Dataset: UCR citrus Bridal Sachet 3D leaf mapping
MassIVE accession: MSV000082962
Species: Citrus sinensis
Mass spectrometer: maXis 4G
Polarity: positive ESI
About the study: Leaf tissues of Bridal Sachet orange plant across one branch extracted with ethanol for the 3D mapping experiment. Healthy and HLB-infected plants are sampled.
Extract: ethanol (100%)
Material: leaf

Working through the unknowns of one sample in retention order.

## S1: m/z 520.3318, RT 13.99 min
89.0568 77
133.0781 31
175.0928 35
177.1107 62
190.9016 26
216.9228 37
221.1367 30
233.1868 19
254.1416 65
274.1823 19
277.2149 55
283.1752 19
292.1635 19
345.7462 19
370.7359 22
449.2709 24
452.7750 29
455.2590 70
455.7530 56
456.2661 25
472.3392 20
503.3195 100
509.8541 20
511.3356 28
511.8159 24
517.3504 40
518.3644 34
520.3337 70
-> Best ion formula, uncertain: C22H50NO12+. This scan alone may not settle the call. Much of the strong signal is not assigned to this ion.

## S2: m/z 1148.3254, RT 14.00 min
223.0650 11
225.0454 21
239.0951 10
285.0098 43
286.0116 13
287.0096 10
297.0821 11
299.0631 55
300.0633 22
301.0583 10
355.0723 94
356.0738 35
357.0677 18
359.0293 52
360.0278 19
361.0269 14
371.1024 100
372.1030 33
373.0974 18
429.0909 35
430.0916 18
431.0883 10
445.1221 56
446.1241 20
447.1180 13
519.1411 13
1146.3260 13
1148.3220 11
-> Reads as siloxane background ion.

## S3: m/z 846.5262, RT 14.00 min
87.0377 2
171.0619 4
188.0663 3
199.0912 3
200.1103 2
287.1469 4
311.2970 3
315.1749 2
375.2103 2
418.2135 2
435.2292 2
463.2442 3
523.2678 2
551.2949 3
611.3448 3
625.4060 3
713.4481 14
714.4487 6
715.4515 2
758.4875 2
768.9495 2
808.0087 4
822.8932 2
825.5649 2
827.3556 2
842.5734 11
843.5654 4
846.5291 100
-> The ion is C36H80NO20+. This ion alone may not settle the call.

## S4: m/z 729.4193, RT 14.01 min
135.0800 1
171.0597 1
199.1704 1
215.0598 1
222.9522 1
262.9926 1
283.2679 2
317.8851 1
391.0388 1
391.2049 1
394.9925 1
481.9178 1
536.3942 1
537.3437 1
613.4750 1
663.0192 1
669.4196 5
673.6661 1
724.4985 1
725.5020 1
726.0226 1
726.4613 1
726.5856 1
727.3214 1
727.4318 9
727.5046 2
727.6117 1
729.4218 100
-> The ion is C36H66KO12+. This ion alone may not settle the call.

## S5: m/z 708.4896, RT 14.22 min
87.0404 1
89.0555 9
90.0594 1
121.0633 3
131.0674 1
133.0836 10
147.0772 2
149.0959 1 C10H13O+
150.0652 2
165.0895 2 C10H13O2+
175.0966 1 C8H15O4+
177.1122 5
199.0927 1
221.1370 1 C10H21O5+
233.1897 11
234.1939 3
277.2155 10 C18H29O2+
278.2191 2
321.2431 2 C20H33O3+
463.2542 1 C22H39O10+
479.2424 1 C22H39O11+
579.3409 1 C28H51O12+
580.3349 1 C27H50NO12+
691.4615 12 C36H67O12+ (NH3 lost)
692.4674 7
693.4623 2
706.4837 1
708.4909 100
-> [M+NH4]+ of C36H66O12; best candidate, uncertain: Octoxynol-11, CC(C)(C)CC(C)(C)c1ccc(OCCOCCOCCOCCOCCOCCOCCOCCOCCOCCOCCO)cc1.
Candidates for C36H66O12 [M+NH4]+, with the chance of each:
Octoxynol-11, CC(C)(C)CC(C)(C)c1ccc(OCCOCCOCCOCCOCCOCCOCCOCCOCCOCCOCCO)cc1 51%
CCCCCCCCc1ccc(OCCOCCOCCOCCOCCOCCOCCOCCOCCOCCOCCO)cc1 11%
none of these 38%

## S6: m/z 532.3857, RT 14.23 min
89.0552 10
121.0619 8
133.0838 12
147.0792 3 C10H11O+
165.0896 7 C10H13O2+
177.1119 5
209.1169 3 C12H17O3+
233.1894 16
234.1943 3
277.2176 14 C18H29O2+ from *CCOCCOc1ccc(C(C)(C)CC(C)(C)C)cc1
278.2199 3
321.2427 3
403.2334 18 C20H35O8+ from *c1ccc(OCCOCCOCCOCCOCCOCCOCCO)cc1
404.2386 4
515.3588 73 C28H51O8+ (NH3 lost)
516.3622 21
517.3651 4
532.3845 100 C28H54NO8+ precursor
-> Likely CC(C)(C)CC(C)(C)c1ccc(OCCOCCOCCOCCOCCOCCOCCO)cc1 (C28H50O8, [M+NH4]+). Class: Benzene and substituted derivatives.
Candidates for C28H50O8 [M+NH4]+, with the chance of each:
CC(C)(C)CC(C)(C)c1ccc(OCCOCCOCCOCCOCCOCCOCCO)cc1 76%
CCCCCC(C)(C)c1ccc(OCCOCCOCCOCCOCCOCCOCCO)cc1 4%
none of these 20%

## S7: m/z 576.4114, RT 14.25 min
89.0554 5
121.0621 2
133.0840 8
147.0789 1
165.0905 3 C10H13O2+
177.1126 5
209.1182 1
221.1390 2 C10H21O5+ from *CCOCCOCCOCCOCCO
233.1902 9
234.1927 1
277.2166 9 C18H29O2+ from *CCOCCOc1ccc(C(C)(C)CC(C)(C)C)cc1
278.2208 2
321.2429 2
447.2607 7 C22H39O9+ from *c1ccc(OCCOCCOCCOCCOCCOCCOCCOCCO)cc1
448.2658 1
559.3856 42 C30H55O9+ (NH3 lost)
560.3874 14
561.3917 3
576.4115 100 C30H58NO9+ precursor
-> Likely Anapoe-X-114, CC(C)(C)CC(C)(C)c1ccc(OCCOCCOCCOCCOCCOCCOCCOCCO)cc1 (C30H54O9, [M+NH4]+). Class: Benzene and substituted derivatives.
Candidates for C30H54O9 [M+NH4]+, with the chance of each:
Anapoe-X-114, CC(C)(C)CC(C)(C)c1ccc(OCCOCCOCCOCCOCCOCCOCCOCCO)cc1 75%
CCCCCCCCc1ccc(OCCOCCOCCOCCOCCOCCOCCOCCO)cc1 4%
none of these 21%

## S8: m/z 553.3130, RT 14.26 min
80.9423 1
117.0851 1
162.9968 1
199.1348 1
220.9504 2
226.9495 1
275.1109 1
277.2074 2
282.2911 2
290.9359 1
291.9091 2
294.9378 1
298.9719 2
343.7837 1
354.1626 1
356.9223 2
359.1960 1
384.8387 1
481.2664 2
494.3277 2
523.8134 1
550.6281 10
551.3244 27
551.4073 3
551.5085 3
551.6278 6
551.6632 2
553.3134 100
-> The ion is C28H50KO8+. This ion alone may not settle the call.

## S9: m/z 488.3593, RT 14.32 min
89.0562 11
121.0628 11
133.0838 14
147.0781 5
165.0891 10 C10H13O2+
177.1128 7
209.1193 4
233.1896 15
277.2153 15
321.2420 4
359.2079 45 C18H31O7+ from *c1ccc(OCCOCCOCCOCCOCCOCCO)cc1
360.2115 5
471.3331 100 C26H47O7+ (NH3 lost)
472.3361 22
473.3406 4
488.3600 68 C26H50NO7+ precursor
-> Likely CC(C)(C)CC(C)(C)c1ccc(OCCOCCOCCOCCOCCOCCO)cc1 (C26H46O7, [M+NH4]+). Class: Benzene and substituted derivatives.
Candidates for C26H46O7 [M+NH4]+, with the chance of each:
CC(C)(C)CC(C)(C)c1ccc(OCCOCCOCCOCCOCCOCCO)cc1 77%
none of these 23%

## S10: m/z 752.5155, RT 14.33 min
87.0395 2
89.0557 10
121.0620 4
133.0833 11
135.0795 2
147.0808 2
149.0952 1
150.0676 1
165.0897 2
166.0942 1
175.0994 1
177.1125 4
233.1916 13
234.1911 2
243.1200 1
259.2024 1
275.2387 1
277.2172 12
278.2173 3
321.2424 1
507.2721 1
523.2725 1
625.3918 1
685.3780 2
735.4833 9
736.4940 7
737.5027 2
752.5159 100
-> The ion is C38H74NO13+. This scan alone may not settle the call.

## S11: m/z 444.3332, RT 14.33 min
89.0564 5
121.0622 13
122.0664 5
133.0841 14
147.0799 4
165.0900 8 C10H13O2+
209.1144 6 C12H17O3+
233.1899 13
277.2174 14
315.1804 77 C16H27O6+ from *c1ccc(OCCOCCOCCOCCOCCO)cc1
316.1829 12
427.3065 100 C24H43O6+ (NH3 lost)
428.3082 17
429.3134 6
444.3330 35 C24H46NO6+ precursor
-> Likely CC(C)(C)CC(C)(C)c1ccc(OCCOCCOCCOCCOCCO)cc1 (C24H42O6, [M+NH4]+). Class: Benzene and substituted derivatives.
Candidates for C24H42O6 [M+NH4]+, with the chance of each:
CC(C)(C)CC(C)(C)c1ccc(OCCOCCOCCOCCOCCO)cc1 75%
CCCCCC(C)(C)c1ccc(OCCOCCOCCOCCOCCO)cc1 5%
none of these 20%

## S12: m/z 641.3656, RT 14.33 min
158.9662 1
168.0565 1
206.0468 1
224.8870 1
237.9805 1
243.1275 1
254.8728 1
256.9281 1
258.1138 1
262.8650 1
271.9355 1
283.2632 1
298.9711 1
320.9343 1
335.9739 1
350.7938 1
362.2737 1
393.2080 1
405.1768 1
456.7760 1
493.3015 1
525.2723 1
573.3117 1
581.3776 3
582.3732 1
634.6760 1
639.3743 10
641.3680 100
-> The ion is C32H58KO10+. This ion alone may not settle the call.

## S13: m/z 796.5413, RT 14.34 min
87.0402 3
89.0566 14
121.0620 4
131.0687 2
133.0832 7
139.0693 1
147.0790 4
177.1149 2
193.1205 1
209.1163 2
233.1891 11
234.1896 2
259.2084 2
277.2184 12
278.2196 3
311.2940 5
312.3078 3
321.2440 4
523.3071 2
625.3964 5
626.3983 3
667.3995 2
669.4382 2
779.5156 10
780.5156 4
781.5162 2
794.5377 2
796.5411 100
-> Best ion formula, uncertain: C40H78NO14+. This scan alone may not settle the call.

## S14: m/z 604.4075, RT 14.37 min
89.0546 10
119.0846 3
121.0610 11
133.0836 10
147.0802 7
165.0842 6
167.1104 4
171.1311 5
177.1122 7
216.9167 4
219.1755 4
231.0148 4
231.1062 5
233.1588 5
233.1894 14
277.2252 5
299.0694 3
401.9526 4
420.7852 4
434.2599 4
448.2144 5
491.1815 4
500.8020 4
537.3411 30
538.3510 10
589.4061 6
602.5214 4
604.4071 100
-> Best ion formula, uncertain: C28H62NO10S+. This spectrum alone may not be enough to confirm it.

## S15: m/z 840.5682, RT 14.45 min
87.0413 5
89.0575 6
122.0650 2
133.0841 10
147.0842 2
165.0868 3
175.0950 2 C8H15O4+
177.1084 5
199.0967 2 C10H15O4+
233.1900 10
234.1971 3
243.1241 3
277.2161 16 C18H29O2+
278.2207 5
287.1464 2 C14H23O6+
311.2948 3 C20H39O2+
419.2285 2
523.2712 2 C24H43O12+
551.3127 2
669.4153 6
670.4233 3
713.4484 2
757.4734 2
774.4451 2
823.5453 9 C42H79O15+ (NH3 lost)
824.5430 4
825.5327 2
840.5671 100 C42H82NO15+ precursor
-> Best ion formula, uncertain: C42H82NO15+.
Candidates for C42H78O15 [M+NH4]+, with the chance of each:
Triton X-100.14, CC(C)(C)CC(C)(C)c1ccc(OCCOCCOCCOCCOCCOCCOCCOCCOCCOCCOCCOCCOCCOCCO)cc1 6%
CCCCCCCCc1ccc(OCCOCCOCCOCCOCCOCCOCCOCCOCCOCCOCCOCCOCCOCCO)cc1 6%
none of these 88%

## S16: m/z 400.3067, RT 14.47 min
89.0582 19
121.0618 19
133.0833 11
165.0867 14
177.1130 5
209.1125 6
233.1932 7
243.1465 3
271.1538 100 C14H23O5+
272.1603 21
273.1548 3
277.2180 4
368.7359 4
383.2835 59
384.2902 19
400.3046 7 C22H42NO5+ precursor
-> [M+NH4]+ of C22H38O5; best candidate, uncertain: Triton X-45(n=4), CC(C)(C)CC(C)(C)c1ccc(OCCOCCOCCOCCO)cc1. This scan alone may not settle the call.
Candidates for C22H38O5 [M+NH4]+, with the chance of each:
Triton X-45(n=4), CC(C)(C)CC(C)(C)c1ccc(OCCOCCOCCOCCO)cc1 59%
none of these 41%

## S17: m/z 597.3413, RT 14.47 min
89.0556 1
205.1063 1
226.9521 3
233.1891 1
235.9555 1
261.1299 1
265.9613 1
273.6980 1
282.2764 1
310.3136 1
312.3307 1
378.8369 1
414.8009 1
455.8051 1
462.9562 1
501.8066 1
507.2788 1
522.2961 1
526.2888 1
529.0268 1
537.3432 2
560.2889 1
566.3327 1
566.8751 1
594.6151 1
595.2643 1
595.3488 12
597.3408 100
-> The ion is C30H54KO9+. This ion alone may not settle the call.

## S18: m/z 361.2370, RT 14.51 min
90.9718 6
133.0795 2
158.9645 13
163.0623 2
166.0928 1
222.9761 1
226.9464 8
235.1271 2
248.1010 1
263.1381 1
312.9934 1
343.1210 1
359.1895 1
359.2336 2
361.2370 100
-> Best ion formula, uncertain: C20H34NaO4+. This scan alone may not settle the call.

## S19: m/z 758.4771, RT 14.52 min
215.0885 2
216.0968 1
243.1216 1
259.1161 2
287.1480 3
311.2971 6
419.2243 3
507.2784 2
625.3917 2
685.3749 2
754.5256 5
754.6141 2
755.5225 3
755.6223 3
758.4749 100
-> The ion is C32H72NO18+. This ion alone may not settle the call.
